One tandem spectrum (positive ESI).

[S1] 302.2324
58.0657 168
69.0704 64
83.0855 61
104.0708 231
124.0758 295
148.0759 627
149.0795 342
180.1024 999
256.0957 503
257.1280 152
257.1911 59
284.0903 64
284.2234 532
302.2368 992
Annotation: Precursor loses H2O to 284.2234. Candidate ion formulas, none certain: C16H32NO4+ (53% of fragment height). Top candidate: [M+H]+ of C16H31NO4. If C16H32NO4+: fragment formulas: 284.2234 C16H30NO3+, 148.0759 C9H10NO+, 124.0758 C7H10NO+, 104.0708 C4H10NO2+, 83.0855 C6H11+, 69.0704 C5H9+, 58.0657 C3H8N+. Eluted at 3.6 min.

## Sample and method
Organism or sample type: Rattus norvegicus
MS platform: Q Exactive
Preparation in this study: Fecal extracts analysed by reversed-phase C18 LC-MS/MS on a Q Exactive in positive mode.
Run details: treatment: prebiotic diet; material: feces; setting: normal light-dark cycle
Study: ONR Primary - Rat - fecal
Tags: ONR, Stool, metabolomics, sleep, GNPS
